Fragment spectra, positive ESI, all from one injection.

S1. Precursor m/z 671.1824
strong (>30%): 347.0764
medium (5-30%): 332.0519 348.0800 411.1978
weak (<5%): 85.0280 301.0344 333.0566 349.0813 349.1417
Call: Ion C29H35O18+, likely [M+H]+ of C29H34O18; structure open. Likely class: Flavonoids. Estimated probability 0.97. RT = 2.3 min.
Peak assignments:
- 332.0519 = C16H12O8+•
- 347.0764 = C17H15O8+
Candidates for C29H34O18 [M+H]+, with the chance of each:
- 0.08 COc1cc(-c2oc3cc(O)c(OC)c(O)c3c(=O)c2OC2OC(COC3OC(CO)C(O)C(O)C3O)C(O)C(O)C2O)ccc1O
- 0.03 Limocitrin 3-O-sophoroside, COc1cc(-c2oc3c(OC)c(O)cc(O)c3c(=O)c2OC2OC(CO)C(O)C(O)C2OC2OC(CO)C(O)C(O)C2O)ccc1O
- 0.03 COc1cc(-c2oc3c(OC)c(O)cc(O)c3c(=O)c2OC2OC(COC3OC(CO)C(O)C(O)C3O)C(O)C(O)C2O)ccc1O (in silico)
- 0.86 something else

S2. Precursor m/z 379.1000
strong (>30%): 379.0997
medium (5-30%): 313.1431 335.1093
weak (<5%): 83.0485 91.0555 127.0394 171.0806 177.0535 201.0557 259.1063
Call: Ion C16H20NaO9+, likely [M+Na]+ of C16H20O9; structure open. RT = 2.1 min

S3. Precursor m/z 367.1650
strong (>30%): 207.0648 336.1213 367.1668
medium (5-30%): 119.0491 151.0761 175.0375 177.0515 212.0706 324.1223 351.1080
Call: Precursor loses CH5N to 336.1213. No confident formula. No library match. RT = 2.2 min

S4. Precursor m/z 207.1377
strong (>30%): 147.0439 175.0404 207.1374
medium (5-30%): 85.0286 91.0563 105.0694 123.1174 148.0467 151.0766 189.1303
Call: Tentative composition C13H19O2+. RT = 2.2 min

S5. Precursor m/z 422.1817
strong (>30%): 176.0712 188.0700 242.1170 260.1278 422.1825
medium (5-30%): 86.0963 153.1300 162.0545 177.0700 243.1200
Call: Ion C21H28NO8+, likely [M+H]+ of C21H27NO8; structure open. Likely class: Quinolines and derivatives. A better scan would help confirm this. Estimated probability 0.85. RT = 2.2 min.
Peak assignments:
- 86.0963 = C5H12N+
- 162.0545 = C9H8NO2+
- 176.0712 = C10H10NO2+
- 177.0700 = C14H9+
- 188.0700 = C11H10NO2+
- 242.1170 = C15H16NO2+
- 260.1278 = C15H18NO3+
- 422.1825 = C21H28NO8+ precursor

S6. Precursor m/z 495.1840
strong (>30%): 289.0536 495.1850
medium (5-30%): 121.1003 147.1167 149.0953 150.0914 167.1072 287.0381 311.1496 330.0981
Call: Ion C22H32NaO11+, likely [M+Na]+ of C22H32O11; structure open. RT = 2.2 min

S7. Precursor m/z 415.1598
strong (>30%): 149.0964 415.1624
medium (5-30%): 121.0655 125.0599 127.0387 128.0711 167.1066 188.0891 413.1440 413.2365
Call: Ion C19H27O10+, likely [M+H]+ of C19H26O10; structure open. Estimated probability 0.78. RT = 2.1 min.
Peak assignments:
- 121.0655 = C8H9O+
- 125.0599 = C7H9O2+
- 127.0387 = C6H7O3+
- 149.0964 = C10H13O+
- 167.1066 = C10H15O2+
- 415.1624 = C19H27O10+ precursor

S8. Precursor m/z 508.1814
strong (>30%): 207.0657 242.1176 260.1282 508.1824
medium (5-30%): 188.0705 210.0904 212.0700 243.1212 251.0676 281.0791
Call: Tentative composition C24H30NO11+. Estimated probability 0.55. RT = 2.1 min.
Peak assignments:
- 188.0705 = C11H10NO2+
- 207.0657 = C11H11O4+
- 210.0904 = C14H12NO+
- 212.0700 = C13H10NO2+
- 242.1176 = C15H16NO2+
- 260.1282 = C15H18NO3+
- 508.1824 = C24H30NO11+ precursor

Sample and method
Sample origin: Citrus sinensis
Mass spectrometer: maXis 4G
Preparation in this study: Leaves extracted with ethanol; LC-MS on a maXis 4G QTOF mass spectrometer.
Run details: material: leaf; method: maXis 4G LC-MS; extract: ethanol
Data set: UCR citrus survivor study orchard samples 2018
